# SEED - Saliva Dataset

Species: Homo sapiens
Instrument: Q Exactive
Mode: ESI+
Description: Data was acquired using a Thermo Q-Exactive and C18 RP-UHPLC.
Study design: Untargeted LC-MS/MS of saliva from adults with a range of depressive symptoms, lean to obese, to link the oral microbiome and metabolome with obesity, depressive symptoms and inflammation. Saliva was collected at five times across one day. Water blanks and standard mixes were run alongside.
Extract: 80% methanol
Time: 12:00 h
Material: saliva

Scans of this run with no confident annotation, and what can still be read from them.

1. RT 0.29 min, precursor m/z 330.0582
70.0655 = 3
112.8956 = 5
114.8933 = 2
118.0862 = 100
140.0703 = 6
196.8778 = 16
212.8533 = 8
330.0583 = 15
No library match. Tentative formulas, best first: C9H17NO10P+, score 0.21; C16H12NO7+, score 0.11. By mass alone: 118.0862 C5H12NO2+.

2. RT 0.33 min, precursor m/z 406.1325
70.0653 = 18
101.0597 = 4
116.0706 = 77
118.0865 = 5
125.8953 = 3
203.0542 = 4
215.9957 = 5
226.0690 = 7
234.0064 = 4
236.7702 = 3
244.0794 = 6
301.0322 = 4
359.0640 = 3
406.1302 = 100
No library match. Tentative formulas, best first: C20H24NO6S+, score 0.12. By mass alone: 118.0865 C5H12NO2+, 116.0706 C5H10NO2+, 70.0653 C4H8N+. Possible markers: 70.0653 (proline immonium).

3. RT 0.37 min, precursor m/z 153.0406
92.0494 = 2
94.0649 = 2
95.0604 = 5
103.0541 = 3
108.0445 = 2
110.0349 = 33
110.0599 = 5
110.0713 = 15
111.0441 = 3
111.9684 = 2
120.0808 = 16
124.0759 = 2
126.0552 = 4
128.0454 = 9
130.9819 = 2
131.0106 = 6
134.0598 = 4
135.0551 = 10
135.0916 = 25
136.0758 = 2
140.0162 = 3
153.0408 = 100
Ion C5H5N4O2+, likely [M+H]+ of C5H4N4O2; structure open.

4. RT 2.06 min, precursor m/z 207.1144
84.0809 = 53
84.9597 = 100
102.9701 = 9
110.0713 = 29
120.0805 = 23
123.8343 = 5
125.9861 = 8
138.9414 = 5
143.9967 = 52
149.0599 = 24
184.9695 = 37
Reads as calcium adduct ion (CaC5H19N4O2+). Estimated probability 0.58.

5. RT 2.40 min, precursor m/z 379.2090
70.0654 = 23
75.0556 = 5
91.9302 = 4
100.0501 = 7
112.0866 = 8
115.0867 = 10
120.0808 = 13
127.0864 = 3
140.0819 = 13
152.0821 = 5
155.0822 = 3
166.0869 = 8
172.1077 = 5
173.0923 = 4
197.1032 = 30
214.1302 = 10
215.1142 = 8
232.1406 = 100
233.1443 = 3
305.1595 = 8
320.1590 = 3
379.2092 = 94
[M+H]+ of C17H26N6O4; probably Gly-Arg-Phe, NCC(=O)NC(CCCN=C(N)N)C(=O)NC(Cc1ccccc1)C(=O)O or a near isomer. Class: Polypeptides. Estimated probability 0.72.
Structure candidates for C17H26N6O4 [M+H]+, most likely first: Gly-Arg-Phe, NCC(=O)NC(CCCN=C(N)N)C(=O)NC(Cc1ccccc1)C(=O)O: 72%; something else: 28%
Annotated peaks: 379.2092 C17H27N6O4+ (precursor); 305.1595 C15H21N4O3+ (loss of C2H6N2O); 232.1406 C8H18N5O3+; 215.1142 C8H15N4O3+; 214.1302 C8H16N5O2+; 197.1032 C8H13N4O2+; 172.1077 C7H14N3O2+; 166.0869 C9H12NO2+; 152.0821 C7H10N3O+; 140.0819 C6H10N3O+; 120.0808 C8H10N+; 115.0867 C5H11N2O+; 112.0866 C5H10N3+; 100.0501 C3H6N3O+; 75.0556 C2H7N2O+; 70.0654 C4H8N+

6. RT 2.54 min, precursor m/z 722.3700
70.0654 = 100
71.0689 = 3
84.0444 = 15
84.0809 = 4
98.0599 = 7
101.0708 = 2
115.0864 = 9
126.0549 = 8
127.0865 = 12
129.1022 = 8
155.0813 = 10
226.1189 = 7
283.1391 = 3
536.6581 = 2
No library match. Formula: undetermined. By mass alone: 115.0864 C5H11N2O+, 84.0444 C4H6NO+, 70.0654 C4H8N+. Possible markers: 84.0444 (glutamate or glutamine fragment), 70.0654 (proline immonium).

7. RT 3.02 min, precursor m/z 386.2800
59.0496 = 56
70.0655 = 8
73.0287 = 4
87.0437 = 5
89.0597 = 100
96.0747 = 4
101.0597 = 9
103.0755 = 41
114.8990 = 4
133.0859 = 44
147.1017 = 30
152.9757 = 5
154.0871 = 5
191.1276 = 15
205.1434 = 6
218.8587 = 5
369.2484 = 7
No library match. Formula: undetermined. By mass alone: 89.0597 C4H9O2+, 87.0437 C4H7O2+, 70.0655 C4H8N+, 59.0496 C3H7O+. Possible markers: 89.0597 (polyethylene glycol unit).

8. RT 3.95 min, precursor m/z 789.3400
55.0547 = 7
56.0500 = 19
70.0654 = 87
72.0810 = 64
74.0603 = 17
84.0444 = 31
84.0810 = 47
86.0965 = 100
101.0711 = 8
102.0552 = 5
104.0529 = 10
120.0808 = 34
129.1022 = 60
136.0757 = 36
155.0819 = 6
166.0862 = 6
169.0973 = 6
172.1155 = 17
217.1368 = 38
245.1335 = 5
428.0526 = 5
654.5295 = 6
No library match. Formula: undetermined. By mass alone: 120.0808 C8H10N+, 102.0552 C4H8NO2+, 101.0711 C4H9N2O+, 86.0965 C5H12N+, 84.0810 C5H10N+, 84.0444 C4H6NO+, 74.0603 C3H8NO+, 72.0810 C4H10N+, 70.0654 C4H8N+, 56.0500 C3H6N+, 55.0547 C4H7+. Possible markers: 120.0808 (phenylalanine immonium), 86.0965 (leucine or isoleucine immonium), 84.0810 (lysine or pipecolate immonium).

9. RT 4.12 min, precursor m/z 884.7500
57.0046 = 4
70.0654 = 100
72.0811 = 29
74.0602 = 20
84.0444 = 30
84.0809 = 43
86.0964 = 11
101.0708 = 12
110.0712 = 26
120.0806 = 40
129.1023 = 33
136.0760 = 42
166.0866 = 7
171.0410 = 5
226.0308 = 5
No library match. Formula: undetermined. By mass alone: 120.0806 C8H10N+, 101.0708 C4H9N2O+, 86.0964 C5H12N+, 84.0809 C5H10N+, 84.0444 C4H6NO+, 74.0602 C3H8NO+, 72.0811 C4H10N+, 70.0654 C4H8N+. Possible markers: 120.0806 (phenylalanine immonium), 84.0809 (lysine or pipecolate immonium), 84.0444 (glutamate or glutamine fragment).

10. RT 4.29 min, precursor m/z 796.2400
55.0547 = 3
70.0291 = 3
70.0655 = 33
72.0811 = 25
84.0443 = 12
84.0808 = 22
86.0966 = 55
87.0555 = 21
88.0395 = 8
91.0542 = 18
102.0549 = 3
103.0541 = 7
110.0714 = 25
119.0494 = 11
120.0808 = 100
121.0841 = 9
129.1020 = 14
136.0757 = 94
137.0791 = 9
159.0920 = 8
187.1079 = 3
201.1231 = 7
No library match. Formula: undetermined. By mass alone: 120.0808 C8H10N+, 103.0541 C8H7+, 91.0542 C7H7+, 88.0395 C3H6NO2+, 87.0555 C3H7N2O+, 86.0966 C5H12N+, 84.0808 C5H10N+, 84.0443 C4H6NO+, 72.0811 C4H10N+, 70.0655 C4H8N+. Possible markers: 120.0808 (phenylalanine immonium), 91.0542 (benzyl or tropylium), 86.0966 (leucine or isoleucine immonium).

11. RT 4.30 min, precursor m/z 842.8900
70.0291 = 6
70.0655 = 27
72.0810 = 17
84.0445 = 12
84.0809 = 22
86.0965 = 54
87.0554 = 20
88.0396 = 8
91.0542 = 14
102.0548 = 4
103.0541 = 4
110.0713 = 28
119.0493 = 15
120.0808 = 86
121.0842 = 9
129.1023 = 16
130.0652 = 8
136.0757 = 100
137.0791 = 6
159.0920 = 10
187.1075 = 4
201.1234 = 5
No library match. Formula: undetermined. By mass alone: 130.0652 C9H8N+, 120.0808 C8H10N+, 91.0542 C7H7+, 88.0396 C3H6NO2+, 87.0554 C3H7N2O+, 86.0965 C5H12N+, 84.0809 C5H10N+, 84.0445 C4H6NO+, 72.0810 C4H10N+, 70.0655 C4H8N+, 70.0291 C3H4NO+. Possible markers: 120.0808 (phenylalanine immonium), 86.0965 (leucine or isoleucine immonium), 84.0809 (lysine or pipecolate immonium).

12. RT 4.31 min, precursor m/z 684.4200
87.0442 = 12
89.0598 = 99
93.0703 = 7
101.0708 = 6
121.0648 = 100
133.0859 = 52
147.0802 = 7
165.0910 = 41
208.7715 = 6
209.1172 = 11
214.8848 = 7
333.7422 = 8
[M+NH4]+ of C32H58O14; best candidate, uncertain: OCCOCCOCCOCCOCCOCCOCCOCCOCCOCCOCCOCCOCCOc1ccccc1. Class: Phenol ethers. Estimated probability 0.59.
Structure candidates for C32H58O14 [M+NH4]+, most likely first: OCCOCCOCCOCCOCCOCCOCCOCCOCCOCCOCCOCCOCCOc1ccccc1: 59%; something else: 41%
Annotated peaks: 209.1172 C12H17O3+; 165.0910 C10H13O2+; 147.0802 C10H11O+; 133.0859 C6H13O3+; 121.0648 C8H9O+; 93.0703 C7H9+; 89.0598 C4H9O2+; 87.0442 C4H7O2+

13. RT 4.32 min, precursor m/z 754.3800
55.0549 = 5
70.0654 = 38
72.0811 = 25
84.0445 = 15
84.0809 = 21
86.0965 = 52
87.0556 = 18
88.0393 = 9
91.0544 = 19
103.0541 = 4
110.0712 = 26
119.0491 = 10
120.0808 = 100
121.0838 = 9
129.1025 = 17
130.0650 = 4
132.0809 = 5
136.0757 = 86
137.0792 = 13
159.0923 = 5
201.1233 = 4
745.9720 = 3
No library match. Formula: undetermined. By mass alone: 132.0809 C9H10N+, 120.0808 C8H10N+, 91.0544 C7H7+, 88.0393 C3H6NO2+, 87.0556 C3H7N2O+, 86.0965 C5H12N+, 84.0809 C5H10N+, 84.0445 C4H6NO+, 72.0811 C4H10N+, 70.0654 C4H8N+. Possible markers: 120.0808 (phenylalanine immonium), 91.0544 (benzyl or tropylium), 86.0965 (leucine or isoleucine immonium).

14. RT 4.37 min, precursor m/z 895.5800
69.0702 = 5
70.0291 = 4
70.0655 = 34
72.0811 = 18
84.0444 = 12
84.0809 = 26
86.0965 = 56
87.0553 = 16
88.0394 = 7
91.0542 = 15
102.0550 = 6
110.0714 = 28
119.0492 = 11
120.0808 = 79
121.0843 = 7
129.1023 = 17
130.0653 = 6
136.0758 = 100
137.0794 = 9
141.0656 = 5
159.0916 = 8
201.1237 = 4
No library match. Formula: undetermined. By mass alone: 159.0916 C10H11N2+, 130.0653 C9H8N+, 120.0808 C8H10N+, 102.0550 C4H8NO2+, 91.0542 C7H7+, 88.0394 C3H6NO2+, 87.0553 C3H7N2O+, 86.0965 C5H12N+, 84.0809 C5H10N+, 84.0444 C4H6NO+, 72.0811 C4H10N+, 70.0655 C4H8N+. Possible markers: 120.0808 (phenylalanine immonium), 91.0542 (benzyl or tropylium), 86.0965 (leucine or isoleucine immonium).

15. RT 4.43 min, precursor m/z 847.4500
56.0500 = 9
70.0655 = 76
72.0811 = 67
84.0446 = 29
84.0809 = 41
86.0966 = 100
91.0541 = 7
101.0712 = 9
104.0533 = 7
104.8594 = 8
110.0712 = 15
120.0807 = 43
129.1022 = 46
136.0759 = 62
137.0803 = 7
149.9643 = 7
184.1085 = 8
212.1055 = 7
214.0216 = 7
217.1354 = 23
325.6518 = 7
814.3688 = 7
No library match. Formula: undetermined. By mass alone: 120.0807 C8H10N+, 101.0712 C4H9N2O+, 91.0541 C7H7+, 86.0966 C5H12N+, 84.0809 C5H10N+, 84.0446 C4H6NO+, 72.0811 C4H10N+, 70.0655 C4H8N+, 56.0500 C3H6N+. Possible markers: 120.0807 (phenylalanine immonium), 86.0966 (leucine or isoleucine immonium), 84.0809 (lysine or pipecolate immonium).

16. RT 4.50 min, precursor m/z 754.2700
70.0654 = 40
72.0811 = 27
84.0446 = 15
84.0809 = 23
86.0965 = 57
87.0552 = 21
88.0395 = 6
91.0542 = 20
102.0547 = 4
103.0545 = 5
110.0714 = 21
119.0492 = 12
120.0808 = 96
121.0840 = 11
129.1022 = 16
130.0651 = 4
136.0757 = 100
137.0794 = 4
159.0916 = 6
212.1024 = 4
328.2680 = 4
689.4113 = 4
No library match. Formula: undetermined. By mass alone: 159.0916 C10H11N2+, 120.0808 C8H10N+, 91.0542 C7H7+, 88.0395 C3H6NO2+, 87.0552 C3H7N2O+, 86.0965 C5H12N+, 84.0809 C5H10N+, 84.0446 C4H6NO+, 72.0811 C4H10N+, 70.0654 C4H8N+. Possible markers: 120.0808 (phenylalanine immonium), 91.0542 (benzyl or tropylium), 86.0965 (leucine or isoleucine immonium).

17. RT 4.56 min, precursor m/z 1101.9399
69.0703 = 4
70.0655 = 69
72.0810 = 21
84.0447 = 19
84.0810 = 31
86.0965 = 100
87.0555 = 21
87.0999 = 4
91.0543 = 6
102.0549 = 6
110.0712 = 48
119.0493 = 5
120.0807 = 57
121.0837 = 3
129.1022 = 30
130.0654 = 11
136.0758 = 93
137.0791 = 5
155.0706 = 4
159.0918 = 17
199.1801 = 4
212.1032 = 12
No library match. Formula: undetermined. By mass alone: 159.0918 C10H11N2+, 130.0654 C9H8N+, 120.0807 C8H10N+, 102.0549 C4H8NO2+, 91.0543 C7H7+, 87.0555 C3H7N2O+, 86.0965 C5H12N+, 84.0810 C5H10N+, 84.0447 C4H6NO+, 72.0810 C4H10N+, 70.0655 C4H8N+. Possible markers: 159.0918 (tryptophan immonium), 120.0807 (phenylalanine immonium), 86.0965 (leucine or isoleucine immonium).

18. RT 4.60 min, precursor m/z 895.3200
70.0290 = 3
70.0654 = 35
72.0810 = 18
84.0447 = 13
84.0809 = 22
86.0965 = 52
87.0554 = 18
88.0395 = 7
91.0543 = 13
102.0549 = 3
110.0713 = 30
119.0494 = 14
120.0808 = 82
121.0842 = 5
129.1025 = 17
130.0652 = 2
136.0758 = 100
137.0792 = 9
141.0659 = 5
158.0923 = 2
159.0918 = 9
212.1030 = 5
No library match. Formula: undetermined. By mass alone: 159.0918 C10H11N2+, 120.0808 C8H10N+, 91.0543 C7H7+, 88.0395 C3H6NO2+, 87.0554 C3H7N2O+, 86.0965 C5H12N+, 84.0809 C5H10N+, 84.0447 C4H6NO+, 72.0810 C4H10N+, 70.0654 C4H8N+. Possible markers: 120.0808 (phenylalanine immonium), 86.0965 (leucine or isoleucine immonium), 84.0809 (lysine or pipecolate immonium).

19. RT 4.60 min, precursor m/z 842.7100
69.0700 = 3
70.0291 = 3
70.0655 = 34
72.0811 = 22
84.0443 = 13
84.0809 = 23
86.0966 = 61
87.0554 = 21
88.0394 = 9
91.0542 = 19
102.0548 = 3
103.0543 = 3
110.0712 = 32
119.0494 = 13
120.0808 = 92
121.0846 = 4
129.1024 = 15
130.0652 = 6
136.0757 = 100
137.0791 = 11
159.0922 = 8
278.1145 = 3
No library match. Formula: undetermined. By mass alone: 130.0652 C9H8N+, 120.0808 C8H10N+, 91.0542 C7H7+, 88.0394 C3H6NO2+, 87.0554 C3H7N2O+, 86.0966 C5H12N+, 84.0809 C5H10N+, 84.0443 C4H6NO+, 72.0811 C4H10N+, 70.0655 C4H8N+. Possible markers: 120.0808 (phenylalanine immonium), 91.0542 (benzyl or tropylium), 86.0966 (leucine or isoleucine immonium).

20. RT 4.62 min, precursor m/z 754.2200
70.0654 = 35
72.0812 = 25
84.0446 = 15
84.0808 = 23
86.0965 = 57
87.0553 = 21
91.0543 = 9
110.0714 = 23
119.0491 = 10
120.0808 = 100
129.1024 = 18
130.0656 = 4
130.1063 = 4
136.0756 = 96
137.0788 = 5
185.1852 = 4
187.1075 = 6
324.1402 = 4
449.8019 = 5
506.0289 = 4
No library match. Formula: undetermined. By mass alone: 120.0808 C8H10N+, 91.0543 C7H7+, 87.0553 C3H7N2O+, 86.0965 C5H12N+, 84.0808 C5H10N+, 84.0446 C4H6NO+, 72.0812 C4H10N+, 70.0654 C4H8N+. Possible markers: 120.0808 (phenylalanine immonium), 86.0965 (leucine or isoleucine immonium), 84.0808 (lysine or pipecolate immonium).

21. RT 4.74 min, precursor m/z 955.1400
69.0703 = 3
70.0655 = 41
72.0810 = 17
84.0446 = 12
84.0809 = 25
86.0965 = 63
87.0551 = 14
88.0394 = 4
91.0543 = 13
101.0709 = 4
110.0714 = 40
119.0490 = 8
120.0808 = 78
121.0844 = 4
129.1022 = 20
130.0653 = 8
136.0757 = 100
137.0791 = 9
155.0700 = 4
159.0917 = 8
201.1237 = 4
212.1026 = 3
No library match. Formula: undetermined. By mass alone: 159.0917 C10H11N2+, 130.0653 C9H8N+, 120.0808 C8H10N+, 91.0543 C7H7+, 87.0551 C3H7N2O+, 86.0965 C5H12N+, 84.0809 C5H10N+, 84.0446 C4H6NO+, 72.0810 C4H10N+, 70.0655 C4H8N+. Possible markers: 120.0808 (phenylalanine immonium), 86.0965 (leucine or isoleucine immonium), 84.0809 (lysine or pipecolate immonium).

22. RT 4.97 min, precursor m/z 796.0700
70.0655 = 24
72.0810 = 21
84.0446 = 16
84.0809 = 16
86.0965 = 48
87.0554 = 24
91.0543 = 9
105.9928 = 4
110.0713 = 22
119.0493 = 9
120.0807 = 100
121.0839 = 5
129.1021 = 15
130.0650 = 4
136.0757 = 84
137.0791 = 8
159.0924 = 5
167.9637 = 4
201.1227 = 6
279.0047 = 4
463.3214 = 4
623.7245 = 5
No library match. Formula: undetermined. By mass alone: 120.0807 C8H10N+, 91.0543 C7H7+, 87.0554 C3H7N2O+, 86.0965 C5H12N+, 84.0809 C5H10N+, 84.0446 C4H6NO+, 72.0810 C4H10N+, 70.0655 C4H8N+. Possible markers: 120.0807 (phenylalanine immonium), 86.0965 (leucine or isoleucine immonium), 84.0809 (lysine or pipecolate immonium).
